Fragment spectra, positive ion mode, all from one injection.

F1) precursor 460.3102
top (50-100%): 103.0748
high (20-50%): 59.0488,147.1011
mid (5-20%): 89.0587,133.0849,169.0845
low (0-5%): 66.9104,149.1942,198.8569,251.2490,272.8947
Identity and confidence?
[M+NH4]+ of C20H42O10, probably COCCOCCOCCOCCOCCOCCOCCOCCOCCOC. Class: Organooxygen compounds. Retention 4.7 min.
Ranked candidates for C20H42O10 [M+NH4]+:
COCCOCCOCCOCCOCCOCCOCCOCCOCCOC (71%)
not listed (29%)
Peak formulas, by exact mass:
m/z 169.0845 C9H13O3+
m/z 147.1011 C7H15O3+ from *CCOCCOCCOC
m/z 133.0849 C6H13O3+ from *COCCOCCOC
m/z 103.0748 C5H11O2+ from *CCOCCOC
m/z 89.0587 C4H9O2+ from *COCCOC
m/z 59.0488 C3H7O+

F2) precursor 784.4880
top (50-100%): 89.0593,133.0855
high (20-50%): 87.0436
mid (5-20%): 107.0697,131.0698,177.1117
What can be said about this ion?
[M+NH4]+ of C34H70O18, probably HO-PEG17-OH, OCCOCCOCCOCCOCCOCCOCCOCCOCCOCCOCCOCCOCCOCCOCCOCCOCCO. Class: Organooxygen compounds. Retention 4.6 min.
Ranked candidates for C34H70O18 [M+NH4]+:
HO-PEG17-OH, OCCOCCOCCOCCOCCOCCOCCOCCOCCOCCOCCOCCOCCOCCOCCOCCOCCO (87%)
not listed (13%)
Peak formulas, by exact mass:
m/z 177.1117 C8H17O4+ from *CCOCCOCCOCCO
m/z 133.0855 C6H13O3+ from *CCOCCOCCO
m/z 131.0698 C6H11O3+
m/z 107.0697 C4H11O3+ from *OCCOCCO
m/z 89.0593 C4H9O2+ from *CCOCCO
m/z 87.0436 C4H7O2+

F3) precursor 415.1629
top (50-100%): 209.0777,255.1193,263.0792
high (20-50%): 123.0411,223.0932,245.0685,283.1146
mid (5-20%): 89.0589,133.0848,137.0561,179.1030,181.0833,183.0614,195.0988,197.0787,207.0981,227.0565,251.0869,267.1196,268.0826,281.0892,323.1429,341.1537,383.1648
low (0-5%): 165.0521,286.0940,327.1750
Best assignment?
Small ions: 133.0848 C6H13O3+, 89.0589 C4H9O2+. Retention 4.6 min.

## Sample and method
Source given for the study: environmental samples
Instrument: LTQ Orbitrap Elite
Material: sea spray aerosol on filter
Dataset: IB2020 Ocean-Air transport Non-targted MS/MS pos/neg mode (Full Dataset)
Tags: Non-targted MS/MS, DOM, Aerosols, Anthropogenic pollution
